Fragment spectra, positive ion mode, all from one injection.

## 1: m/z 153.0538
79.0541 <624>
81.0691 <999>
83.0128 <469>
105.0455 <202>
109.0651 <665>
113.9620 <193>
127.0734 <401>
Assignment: Ion C8H9O3+, likely [M+H]+ of C8H8O3; structure open. Estimated probability 0.86. tR 152 s.
Annotated peaks: m/z 79.0541 C6H7+ (C2H2O3 lost); m/z 81.0691 C6H9+ (C2O3 lost); m/z 83.0128 C4H3O2+ (C4H6O lost); m/z 109.0651 C7H9O+ (CO2 lost)
Structure candidates for C8H8O3 [M+H]+, most likely first: Tetrahydrophthalic anhydride, O=C1OC(=O)C2CC=CCC12 0.28; something else 0.72

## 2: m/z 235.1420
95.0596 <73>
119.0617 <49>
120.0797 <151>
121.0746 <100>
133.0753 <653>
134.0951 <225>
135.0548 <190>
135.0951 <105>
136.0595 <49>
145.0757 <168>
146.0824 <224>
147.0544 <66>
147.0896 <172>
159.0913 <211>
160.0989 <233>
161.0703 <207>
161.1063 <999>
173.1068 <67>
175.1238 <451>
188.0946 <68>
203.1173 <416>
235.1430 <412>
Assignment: Tentatively Fungerin, COC(=O)C=Cc1ncn(C)c1CC=C(C)C (C13H18N2O2, [M+H]+). Estimated probability 0.52. tR 186 s.
Annotated peaks: m/z 95.0596 C5H7N2+; m/z 120.0797 C8H10N+; m/z 121.0746 C7H9N2+; m/z 133.0753 C8H9N2+; m/z 134.0951 C9H12N+; m/z 135.0548 C7H7N2O+; m/z 145.0757 C9H9N2+ (C4H10O2 lost); m/z 146.0824 C9H10N2+•; m/z 147.0544 C8H7N2O+ (C5H12O lost); m/z 159.0913 C10H11N2+ (C3H8O2 lost); m/z 160.0989 C10H12N2+•; m/z 161.0703 C9H9N2O+ (C4H10O lost); m/z 161.1063 C10H13N2+ (C3H6O2 lost); m/z 173.1068 C11H13N2+ (C2H6O2 lost); m/z 203.1173 C12H15N2O+ (CH4O lost); m/z 235.1430 precursor
Structure candidates for C13H18N2O2 [M+H]+, most likely first: Fungerin, COC(=O)C=Cc1ncn(C)c1CC=C(C)C 0.52; COC(=O)C1CC(C)=C(C)CC1c1cnc[nH]1 0.03; something else 0.45

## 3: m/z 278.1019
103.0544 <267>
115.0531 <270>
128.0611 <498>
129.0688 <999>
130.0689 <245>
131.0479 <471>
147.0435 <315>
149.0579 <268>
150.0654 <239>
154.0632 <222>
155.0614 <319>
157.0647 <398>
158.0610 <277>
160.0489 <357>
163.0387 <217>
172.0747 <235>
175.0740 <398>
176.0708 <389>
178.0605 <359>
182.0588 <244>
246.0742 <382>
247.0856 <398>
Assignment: Ion C14H16NO5+, likely [M+H]+ of C14H15NO5; structure open. Estimated probability 0.88. tR 191 s.
Annotated peaks: m/z 103.0544 C8H7+; m/z 115.0531 C9H7+; m/z 128.0611 C10H8+•; m/z 129.0688 C10H9+; m/z 131.0479 C9H7O+; m/z 147.0435 C9H7O2+; m/z 154.0632 C8H10O3+•; m/z 157.0647 C11H9O+; m/z 163.0387 C9H7O3+; m/z 172.0747 C11H10NO+; m/z 175.0740 C11H11O2+; m/z 176.0708 C10H10NO2+; m/z 182.0588 C12H8NO+ (C2H8O4 lost); m/z 246.0742 C13H12NO4+ (CH4O lost)
Structure candidates for C14H15NO5 [M+H]+, most likely first: Triticone A, C=C1C(=O)C2(C(=O)N1OC)C(=CCC)C=CC(=O)C2O 0.36; something else 0.64

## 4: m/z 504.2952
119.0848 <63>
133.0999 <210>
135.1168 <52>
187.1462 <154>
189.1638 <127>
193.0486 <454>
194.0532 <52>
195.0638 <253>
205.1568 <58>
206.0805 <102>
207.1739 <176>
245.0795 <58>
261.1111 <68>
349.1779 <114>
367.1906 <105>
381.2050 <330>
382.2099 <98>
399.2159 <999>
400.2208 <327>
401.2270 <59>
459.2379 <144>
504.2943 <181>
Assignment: Neutral losses: C2H7N to 459.2379. Low-mass fragments fit 135.1168 C10H15+, 119.0848 C9H11+. tR 217 s.

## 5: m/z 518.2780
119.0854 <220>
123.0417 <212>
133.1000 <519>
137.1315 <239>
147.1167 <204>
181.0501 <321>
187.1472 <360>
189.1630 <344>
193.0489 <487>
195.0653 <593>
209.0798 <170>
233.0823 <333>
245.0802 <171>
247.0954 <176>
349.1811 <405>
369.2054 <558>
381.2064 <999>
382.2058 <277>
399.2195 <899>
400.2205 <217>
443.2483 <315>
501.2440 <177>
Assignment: Low-mass fragments fit 147.1167 C11H15+, 119.0854 C9H11+. tR 220 s.

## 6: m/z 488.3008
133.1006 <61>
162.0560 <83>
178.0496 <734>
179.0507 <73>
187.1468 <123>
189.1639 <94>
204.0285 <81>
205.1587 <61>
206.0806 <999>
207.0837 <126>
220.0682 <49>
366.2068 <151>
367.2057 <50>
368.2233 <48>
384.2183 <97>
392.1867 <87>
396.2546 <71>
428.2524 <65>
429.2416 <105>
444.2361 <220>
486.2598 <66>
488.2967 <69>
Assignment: Best ion formula, uncertain: C28H42NO6+. Estimated probability 0.69. tR 221 s.
Annotated peaks: m/z 133.1006 C10H13+; m/z 178.0496 C9H8NO3+; m/z 187.1468 C14H19+; m/z 189.1639 C14H21+; m/z 204.0285 C10H6NO4+; m/z 205.1587 C14H21O+; m/z 206.0806 C11H12NO3+; m/z 368.2233 C23H30NO3+; m/z 384.2183 C23H30NO4+; m/z 396.2546 C25H34NO3+ (C3H8O3 lost); m/z 444.2361 C25H34NO6+ (C3H8 lost); m/z 488.2967 precursor

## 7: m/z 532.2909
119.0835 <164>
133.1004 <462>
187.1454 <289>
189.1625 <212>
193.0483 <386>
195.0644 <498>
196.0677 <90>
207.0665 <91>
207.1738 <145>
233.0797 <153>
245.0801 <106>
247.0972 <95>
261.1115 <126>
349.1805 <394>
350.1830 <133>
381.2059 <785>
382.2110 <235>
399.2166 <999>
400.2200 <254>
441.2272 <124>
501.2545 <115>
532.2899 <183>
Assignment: Neutral losses: C3H9NO2 to 441.2272. Low-mass fragments fit 133.1004 C10H13+. tR 225 s.

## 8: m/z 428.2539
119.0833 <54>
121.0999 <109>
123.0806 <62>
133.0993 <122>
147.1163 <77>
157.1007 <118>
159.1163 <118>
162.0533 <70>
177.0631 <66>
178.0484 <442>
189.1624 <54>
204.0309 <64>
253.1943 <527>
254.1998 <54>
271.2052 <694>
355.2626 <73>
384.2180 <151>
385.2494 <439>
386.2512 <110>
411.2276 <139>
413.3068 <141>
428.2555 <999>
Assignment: Ion C24H34N3O4+, likely [M+H]+ of C24H33N3O4; structure open. This scan alone may not settle the call. Estimated probability 0.80. tR 227 s.
Annotated peaks: m/z 121.0999 C9H13+; m/z 147.1163 C11H15+; m/z 157.1007 C12H13+; m/z 159.1163 C12H15+; m/z 162.0533 C9H8NO2+; m/z 178.0484 C9H8NO3+; m/z 189.1624 C14H21+; m/z 253.1943 C19H25+; m/z 271.2052 C19H27O+; m/z 355.2626 C22H33N3O+•; m/z 384.2180 C23H30NO4+ (CH4N2 lost); m/z 385.2494 C23H33N2O3+ (HNCO lost); m/z 411.2276 C24H31N2O4+ (NH3 lost); m/z 428.2555 precursor

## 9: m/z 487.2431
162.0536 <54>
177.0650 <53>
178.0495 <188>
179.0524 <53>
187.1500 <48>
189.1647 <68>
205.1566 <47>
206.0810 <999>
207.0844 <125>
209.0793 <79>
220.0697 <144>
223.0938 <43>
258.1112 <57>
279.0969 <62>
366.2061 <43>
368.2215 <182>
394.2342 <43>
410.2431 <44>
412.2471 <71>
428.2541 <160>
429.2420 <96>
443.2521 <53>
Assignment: Best ion formula, uncertain: C26H35N2O7+. Estimated probability 0.53. tR 228 s.
Annotated peaks: m/z 162.0536 C9H8NO2+; m/z 177.0650 C9H9N2O2+; m/z 178.0495 C9H8NO3+; m/z 205.1566 C14H21O+; m/z 206.0810 C11H12NO3+; m/z 209.0793 C11H13O4+; m/z 258.1112 C15H16NO3+; m/z 279.0969 C13H15N2O5+; m/z 366.2061 C23H28NO3+; m/z 368.2215 C23H30NO3+; m/z 412.2471 C25H34NO4+ (CHNO3 lost); m/z 443.2521 C25H35N2O5+ (CO2 lost)

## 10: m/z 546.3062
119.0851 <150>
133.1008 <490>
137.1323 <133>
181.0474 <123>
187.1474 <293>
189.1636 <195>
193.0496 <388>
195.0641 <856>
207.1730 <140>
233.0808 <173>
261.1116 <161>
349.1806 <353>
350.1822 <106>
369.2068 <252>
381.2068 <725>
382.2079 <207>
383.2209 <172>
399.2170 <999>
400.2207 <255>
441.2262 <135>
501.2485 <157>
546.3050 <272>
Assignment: Best ion formula, uncertain: C30H44NO8+. Estimated probability 0.53. tR 230 s.
Annotated peaks: m/z 119.0851 C9H11+; m/z 133.1008 C10H13+; m/z 137.1323 C10H17+; m/z 187.1474 C14H19+; m/z 189.1636 C14H21+; m/z 193.0496 C10H9O4+; m/z 195.0641 C10H11O4+; m/z 207.1730 C14H23O+; m/z 233.0808 C13H13O4+; m/z 261.1116 C15H17O4+; m/z 369.2068 C23H29O4+; m/z 381.2068 C24H29O4+; m/z 383.2209 C24H31O4+; m/z 399.2170 C24H31O5+; m/z 441.2262 C26H33O6+; m/z 501.2485 C28H37O8+ (C2H7N lost); m/z 546.3050 precursor

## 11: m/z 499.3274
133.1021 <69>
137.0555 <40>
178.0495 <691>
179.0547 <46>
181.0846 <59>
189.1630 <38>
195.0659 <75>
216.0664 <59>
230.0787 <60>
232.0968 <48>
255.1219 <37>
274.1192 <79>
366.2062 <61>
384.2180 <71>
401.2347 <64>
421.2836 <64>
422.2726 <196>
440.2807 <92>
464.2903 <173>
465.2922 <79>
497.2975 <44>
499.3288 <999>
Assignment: Ranked ion formulas (unconfirmed): C28H43N4O4+ (80% of fragment height). Neutral losses: H2O + NH3 to 464.2903. tR 232 s.

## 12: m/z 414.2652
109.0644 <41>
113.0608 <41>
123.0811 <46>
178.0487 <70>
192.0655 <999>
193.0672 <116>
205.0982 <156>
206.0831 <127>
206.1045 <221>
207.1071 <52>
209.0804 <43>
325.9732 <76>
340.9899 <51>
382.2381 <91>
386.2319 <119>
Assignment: Best ion formula, uncertain: C25H36NO4+. Estimated probability 0.70. tR 235 s.
Annotated peaks: m/z 109.0644 C7H9O+; m/z 178.0487 C9H8NO3+; m/z 192.0655 C10H10NO3+; m/z 209.0804 C11H13O4+; m/z 382.2381 C24H32NO3+ (CH4O lost); m/z 386.2319 C23H32NO4+ (C2H4 lost)

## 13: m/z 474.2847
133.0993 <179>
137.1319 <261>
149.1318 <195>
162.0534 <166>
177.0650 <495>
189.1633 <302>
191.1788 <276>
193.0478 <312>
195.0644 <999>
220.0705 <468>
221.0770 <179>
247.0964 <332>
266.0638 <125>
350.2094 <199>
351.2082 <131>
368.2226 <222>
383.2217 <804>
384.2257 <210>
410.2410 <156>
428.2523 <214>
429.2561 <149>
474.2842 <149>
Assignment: Best ion formula, uncertain: C27H40NO6+. Estimated probability 0.53. tR 236 s.
Annotated peaks: m/z 137.1319 C10H17+; m/z 149.1318 C11H17+; m/z 162.0534 C9H8NO2+; m/z 189.1633 C14H21+; m/z 191.1788 C14H23+; m/z 193.0478 C10H9O4+; m/z 195.0644 C10H11O4+; m/z 247.0964 C14H15O4+; m/z 266.0638 C12H12NO6+; m/z 350.2094 C20H30O5+•; m/z 368.2226 C23H30NO3+; m/z 383.2217 C24H31O4+ (C3H9NO2 lost); m/z 410.2410 C26H34O4+•; m/z 428.2523 C26H36O5+•; m/z 474.2842 precursor
Structure candidates for C27H36O6 [M+NH4]+, most likely first: COC(=O)c1cc(CC2(C)C(C)CCC3(C)C(C)=CCCC32)c(OC(C)=O)c(OC(C)=O)c1 0.13; something else 0.87

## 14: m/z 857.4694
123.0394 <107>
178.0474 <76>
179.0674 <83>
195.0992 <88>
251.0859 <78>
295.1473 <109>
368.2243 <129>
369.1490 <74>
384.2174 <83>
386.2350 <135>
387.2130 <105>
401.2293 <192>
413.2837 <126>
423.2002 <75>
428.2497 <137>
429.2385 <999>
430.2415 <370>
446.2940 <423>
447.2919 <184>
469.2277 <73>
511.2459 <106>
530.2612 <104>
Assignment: Best ion formula, uncertain: C48H65N4O10+. Another ion of the same compound would help confirm this. Estimated probability 0.56. tR 237 s.
Annotated peaks: m/z 384.2174 C23H30NO4+; m/z 386.2350 C16H36NO9+; m/z 530.2612 C31H36N3O5+

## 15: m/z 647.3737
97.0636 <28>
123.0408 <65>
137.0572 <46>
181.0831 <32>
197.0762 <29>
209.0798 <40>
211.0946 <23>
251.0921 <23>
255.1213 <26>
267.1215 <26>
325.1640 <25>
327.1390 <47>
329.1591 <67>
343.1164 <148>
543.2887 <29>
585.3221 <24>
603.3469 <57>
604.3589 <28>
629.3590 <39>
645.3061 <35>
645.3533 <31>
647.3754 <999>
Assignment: Neutral losses: H2O to 629.3590. tR 238 s.

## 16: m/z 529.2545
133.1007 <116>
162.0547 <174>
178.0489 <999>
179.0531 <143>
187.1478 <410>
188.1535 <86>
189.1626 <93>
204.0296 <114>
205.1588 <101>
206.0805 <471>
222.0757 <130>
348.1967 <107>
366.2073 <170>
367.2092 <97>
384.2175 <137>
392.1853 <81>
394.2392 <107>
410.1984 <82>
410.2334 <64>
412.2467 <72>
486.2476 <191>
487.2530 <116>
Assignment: Ranked ion formulas (unconfirmed): C28H37N2O8+ (96% of fragment height). Neutral losses: HNCO to 486.2476. Low-mass fragments fit 133.1007 C10H13+. tR 240 s.

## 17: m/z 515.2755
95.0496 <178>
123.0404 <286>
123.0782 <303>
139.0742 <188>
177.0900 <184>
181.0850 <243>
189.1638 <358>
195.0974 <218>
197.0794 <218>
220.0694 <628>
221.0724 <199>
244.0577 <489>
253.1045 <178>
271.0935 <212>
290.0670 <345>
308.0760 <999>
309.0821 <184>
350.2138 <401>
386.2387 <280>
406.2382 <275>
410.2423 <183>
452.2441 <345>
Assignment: Ranked ion formulas (unconfirmed): C28H39N2O7+ (91% of fragment height). Low-mass fragments fit 95.0496 C6H7O+. tR 241 s.

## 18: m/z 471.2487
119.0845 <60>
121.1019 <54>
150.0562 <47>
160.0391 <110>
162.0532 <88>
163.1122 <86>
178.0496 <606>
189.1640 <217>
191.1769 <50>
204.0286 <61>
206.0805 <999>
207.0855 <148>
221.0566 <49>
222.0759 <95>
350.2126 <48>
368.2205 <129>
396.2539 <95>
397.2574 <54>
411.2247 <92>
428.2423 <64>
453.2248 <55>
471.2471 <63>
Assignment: Ion C26H35N2O6+, likely [M+H]+ of C26H34N2O6; structure open. This scan alone may not settle the call. Estimated probability 0.89. tR 251 s.
Annotated peaks: m/z 119.0845 C9H11+; m/z 121.1019 C9H13+; m/z 160.0391 C9H6NO2+; m/z 162.0532 C9H8NO2+; m/z 163.1122 C11H15O+; m/z 178.0496 C9H8NO3+; m/z 189.1640 C14H21+; m/z 204.0286 C10H6NO4+; m/z 206.0805 C11H12NO3+; m/z 221.0566 C10H9N2O4+; m/z 222.0759 C11H12NO4+; m/z 350.2126 C23H28NO2+; m/z 368.2205 C23H30NO3+; m/z 396.2539 C25H34NO3+ (CHNO3 lost); m/z 411.2247 C24H31N2O4+ (C2H4O2 lost); m/z 428.2423 C25H34NO5+ (HNCO lost); m/z 471.2471 precursor

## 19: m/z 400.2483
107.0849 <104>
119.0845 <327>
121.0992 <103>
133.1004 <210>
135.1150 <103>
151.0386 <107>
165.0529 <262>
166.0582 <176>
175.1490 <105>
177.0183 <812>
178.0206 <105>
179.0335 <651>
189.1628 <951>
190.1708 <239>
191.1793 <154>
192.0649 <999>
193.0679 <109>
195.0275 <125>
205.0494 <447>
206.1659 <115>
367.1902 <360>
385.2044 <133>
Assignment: Best ion formula, uncertain: C24H34NO4+. Estimated probability 0.55. tR 251 s.
Annotated peaks: m/z 107.0849 C8H11+; m/z 119.0845 C9H11+; m/z 133.1004 C10H13+; m/z 151.0386 C8H7O3+; m/z 165.0529 C9H9O3+; m/z 177.0183 C9H5O4+; m/z 179.0335 C9H7O4+; m/z 189.1628 C14H21+; m/z 190.1708 C14H22+•; m/z 191.1793 C14H23+; m/z 192.0649 C10H10NO3+; m/z 205.0494 C11H9O4+; m/z 206.1659 C14H22O+•
Structure candidates for C24H33NO4 [M+H]+, most likely first: Stachybotrin E, CC1CCC2C(C)(C)C(O)CCC2(C)C12Cc1c(O)cc3c(c1O2)CN(C)C3=O 0.14; something else 0.86

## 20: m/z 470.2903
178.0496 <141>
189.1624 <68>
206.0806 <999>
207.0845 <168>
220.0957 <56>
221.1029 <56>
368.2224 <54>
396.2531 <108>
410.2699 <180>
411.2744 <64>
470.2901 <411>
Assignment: Best ion formula, uncertain: C28H40NO5+. Estimated probability 0.86. tR 253 s.
Annotated peaks: m/z 178.0496 C9H8NO3+; m/z 189.1624 C14H21+; m/z 206.0806 C11H12NO3+; m/z 220.0957 C12H14NO3+; m/z 368.2224 C23H30NO3+; m/z 396.2531 C25H34NO3+ (C3H6O2 lost); m/z 410.2699 C26H36NO3+ (C2H4O2 lost); m/z 470.2901 precursor

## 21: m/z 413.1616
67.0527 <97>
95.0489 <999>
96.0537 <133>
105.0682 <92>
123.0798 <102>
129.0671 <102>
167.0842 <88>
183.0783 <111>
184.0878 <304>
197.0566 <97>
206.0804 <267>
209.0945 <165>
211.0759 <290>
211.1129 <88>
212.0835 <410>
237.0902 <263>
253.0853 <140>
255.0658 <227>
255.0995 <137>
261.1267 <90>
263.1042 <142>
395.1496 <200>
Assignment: Best ion formula, uncertain: C24H21N4O3+. Another ion of the same compound would help confirm this. Estimated probability 0.67. tR 254 s.
Annotated peaks: m/z 95.0489 C6H7O+; m/z 167.0842 C13H11+; m/z 183.0783 C11H9N3+•; m/z 184.0878 C13H12O+•; m/z 206.0804 C11H12NO3+; m/z 209.0945 C15H13O+; m/z 211.0759 C14H11O2+; m/z 212.0835 C14H12O2+•; m/z 237.0902 C16H13O2+; m/z 253.0853 C16H13O3+; m/z 261.1267 C19H17O+; m/z 395.1496 C24H19N4O2+ (H2O lost)

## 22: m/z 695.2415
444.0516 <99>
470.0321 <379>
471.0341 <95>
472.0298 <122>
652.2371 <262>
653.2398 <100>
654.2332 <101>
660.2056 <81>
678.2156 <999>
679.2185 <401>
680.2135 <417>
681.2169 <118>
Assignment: Ranked ion formulas (unconfirmed): C30H39N4O15+ (90% of fragment height). Neutral losses: NH3 to 678.2156, HNCO to 652.2371. tR 255 s.

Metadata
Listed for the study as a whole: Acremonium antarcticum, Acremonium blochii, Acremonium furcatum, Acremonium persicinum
MS platform: impact HD
Study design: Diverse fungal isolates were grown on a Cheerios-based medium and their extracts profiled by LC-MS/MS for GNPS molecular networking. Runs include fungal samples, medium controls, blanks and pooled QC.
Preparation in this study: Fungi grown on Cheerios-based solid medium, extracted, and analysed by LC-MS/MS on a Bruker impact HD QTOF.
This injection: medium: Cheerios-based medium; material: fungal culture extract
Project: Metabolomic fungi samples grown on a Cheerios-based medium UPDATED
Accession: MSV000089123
